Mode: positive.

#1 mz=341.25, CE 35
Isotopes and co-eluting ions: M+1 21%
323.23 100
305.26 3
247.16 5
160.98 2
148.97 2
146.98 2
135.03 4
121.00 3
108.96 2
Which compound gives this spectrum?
Best ion formula, uncertain: C23H33O2+. The call may need more than this one scan. Observed at 76.1 min.

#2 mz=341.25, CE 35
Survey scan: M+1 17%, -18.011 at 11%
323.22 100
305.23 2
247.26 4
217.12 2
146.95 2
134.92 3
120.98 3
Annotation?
Best ion formula, uncertain: C23H33O2+. The call may need more than this one scan. Observed at 76.5 min.

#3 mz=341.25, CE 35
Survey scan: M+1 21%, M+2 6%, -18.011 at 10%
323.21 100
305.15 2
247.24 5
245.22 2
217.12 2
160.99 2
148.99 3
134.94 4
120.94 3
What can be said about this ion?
Best ion formula, uncertain: C23H33O2+. The call may need more than this one scan. Observed at 75.2 min.

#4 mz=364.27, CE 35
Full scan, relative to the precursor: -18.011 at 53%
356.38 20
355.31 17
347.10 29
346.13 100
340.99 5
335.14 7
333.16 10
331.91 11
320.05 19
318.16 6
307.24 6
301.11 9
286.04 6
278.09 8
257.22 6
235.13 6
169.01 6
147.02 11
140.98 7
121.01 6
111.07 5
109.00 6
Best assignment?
Best ion formula, uncertain: C18H38NO6+. The call may need more than this one scan. Observed at 76.8 min.

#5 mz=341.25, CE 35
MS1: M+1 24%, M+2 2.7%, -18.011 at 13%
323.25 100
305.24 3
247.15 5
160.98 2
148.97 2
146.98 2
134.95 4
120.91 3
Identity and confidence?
Best ion formula, uncertain: C23H33O2+. The call may need more than this one scan. Observed at 77.0 min.

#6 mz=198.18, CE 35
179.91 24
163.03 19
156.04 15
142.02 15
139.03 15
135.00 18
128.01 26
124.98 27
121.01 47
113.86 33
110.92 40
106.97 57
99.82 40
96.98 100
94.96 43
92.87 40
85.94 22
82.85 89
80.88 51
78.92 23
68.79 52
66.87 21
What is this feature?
Best ion formula, uncertain: C12H24NO+. The call may need more than this one scan. Observed at 76.1 min.

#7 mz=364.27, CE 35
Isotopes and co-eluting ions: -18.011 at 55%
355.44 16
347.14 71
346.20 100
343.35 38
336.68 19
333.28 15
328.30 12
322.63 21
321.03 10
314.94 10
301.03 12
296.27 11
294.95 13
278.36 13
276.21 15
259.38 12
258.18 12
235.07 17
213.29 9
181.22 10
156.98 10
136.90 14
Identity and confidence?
Best ion formula, uncertain: C18H38NO6+. The call may need more than this one scan. Observed at 75.5 min.

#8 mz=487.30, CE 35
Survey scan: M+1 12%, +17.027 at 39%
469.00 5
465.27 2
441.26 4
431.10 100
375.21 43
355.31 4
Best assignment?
Best ion formula, uncertain: C29H44O4P+. The call may need more than this one scan. Observed at 76.4 min.

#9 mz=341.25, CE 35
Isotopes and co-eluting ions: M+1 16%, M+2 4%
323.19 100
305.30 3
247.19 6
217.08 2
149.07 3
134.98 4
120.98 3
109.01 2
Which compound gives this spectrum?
Best ion formula, uncertain: C23H33O2+. The call may need more than this one scan. Observed at 76.9 min.

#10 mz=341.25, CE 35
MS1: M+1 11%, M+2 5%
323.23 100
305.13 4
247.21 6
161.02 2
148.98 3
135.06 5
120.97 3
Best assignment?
Best ion formula, uncertain: C23H33O2+. The call may need more than this one scan. Estimated probability 0.81. Observed at 75.7 min.

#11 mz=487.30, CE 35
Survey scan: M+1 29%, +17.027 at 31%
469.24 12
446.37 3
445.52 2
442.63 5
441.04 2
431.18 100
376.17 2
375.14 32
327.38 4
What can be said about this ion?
Best ion formula, uncertain: C29H44O4P+. The call may need more than this one scan. Observed at 76.2 min.

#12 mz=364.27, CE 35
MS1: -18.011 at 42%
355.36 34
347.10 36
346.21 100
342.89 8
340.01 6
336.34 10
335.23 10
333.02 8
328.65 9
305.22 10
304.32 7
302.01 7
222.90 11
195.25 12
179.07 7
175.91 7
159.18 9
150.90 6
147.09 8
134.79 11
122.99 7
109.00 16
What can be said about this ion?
Best ion formula, uncertain: C18H38NO6+. The call may need more than this one scan. Observed at 76.0 min.

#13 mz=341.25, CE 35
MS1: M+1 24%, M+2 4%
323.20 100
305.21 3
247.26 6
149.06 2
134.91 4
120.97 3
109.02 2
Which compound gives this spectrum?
Best ion formula, uncertain: C23H33O2+. The call may need more than this one scan. Observed at 75.6 min.

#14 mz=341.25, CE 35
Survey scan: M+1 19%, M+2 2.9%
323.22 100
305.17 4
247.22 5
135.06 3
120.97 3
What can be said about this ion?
Best ion formula, uncertain: C23H33O2+. The call may need more than this one scan. Observed at 76.0 min.

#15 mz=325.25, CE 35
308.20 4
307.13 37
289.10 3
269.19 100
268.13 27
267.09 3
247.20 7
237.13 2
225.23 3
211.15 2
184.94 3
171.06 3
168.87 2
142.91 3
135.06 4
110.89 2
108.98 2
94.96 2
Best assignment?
Best ion formula, uncertain: C23H33O+. The call may need more than this one scan. The spectrum may be mixed. Observed at 75.4 min.

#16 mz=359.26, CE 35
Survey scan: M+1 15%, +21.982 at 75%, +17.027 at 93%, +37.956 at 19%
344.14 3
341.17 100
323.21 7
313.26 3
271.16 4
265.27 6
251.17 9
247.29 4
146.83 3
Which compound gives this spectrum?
Best ion formula, uncertain: C23H35O3+. The call may need more than this one scan. Observed at 75.7 min.

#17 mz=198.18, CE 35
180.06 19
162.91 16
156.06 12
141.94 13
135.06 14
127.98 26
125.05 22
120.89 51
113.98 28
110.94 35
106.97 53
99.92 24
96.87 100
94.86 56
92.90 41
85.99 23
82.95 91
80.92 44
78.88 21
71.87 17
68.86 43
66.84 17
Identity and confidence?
Best ion formula, uncertain: C12H24NO+. The call may need more than this one scan. Observed at 75.7 min.

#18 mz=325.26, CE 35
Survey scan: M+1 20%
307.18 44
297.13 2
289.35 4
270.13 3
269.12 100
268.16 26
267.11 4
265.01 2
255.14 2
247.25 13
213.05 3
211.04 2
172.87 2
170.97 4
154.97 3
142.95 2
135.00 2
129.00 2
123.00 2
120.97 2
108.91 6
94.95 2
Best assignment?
Best ion formula, uncertain: C23H33O+. The call may need more than this one scan. Observed at 76.8 min.

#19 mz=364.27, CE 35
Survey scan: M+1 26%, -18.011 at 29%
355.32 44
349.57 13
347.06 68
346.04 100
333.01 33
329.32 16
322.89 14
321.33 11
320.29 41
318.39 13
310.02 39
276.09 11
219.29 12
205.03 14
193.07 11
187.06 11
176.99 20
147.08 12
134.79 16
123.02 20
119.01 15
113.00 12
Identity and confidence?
Best ion formula, uncertain: C18H38NO6+. The call may need more than this one scan. Observed at 76.9 min.

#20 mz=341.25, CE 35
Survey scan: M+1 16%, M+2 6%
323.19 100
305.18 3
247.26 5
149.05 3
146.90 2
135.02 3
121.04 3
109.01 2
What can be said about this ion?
Best ion formula, uncertain: C23H33O2+. The call may need more than this one scan. Observed at 76.6 min.

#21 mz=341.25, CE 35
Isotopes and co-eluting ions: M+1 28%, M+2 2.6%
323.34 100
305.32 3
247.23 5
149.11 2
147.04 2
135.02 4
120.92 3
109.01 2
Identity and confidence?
Best ion formula, uncertain: C23H33O2+. The call may need more than this one scan. Observed at 75.2 min.

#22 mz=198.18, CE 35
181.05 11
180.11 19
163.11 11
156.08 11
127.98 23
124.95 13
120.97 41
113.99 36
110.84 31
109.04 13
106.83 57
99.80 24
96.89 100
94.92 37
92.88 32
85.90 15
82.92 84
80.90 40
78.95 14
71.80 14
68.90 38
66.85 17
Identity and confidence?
Best ion formula, uncertain: C12H24NO+. The call may need more than this one scan. The spectrum may be mixed. Observed at 75.6 min.

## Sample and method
Mass spectrometer: LTQ-FT (Thermo Fisher Scientific)
Run details: blank injection
Project: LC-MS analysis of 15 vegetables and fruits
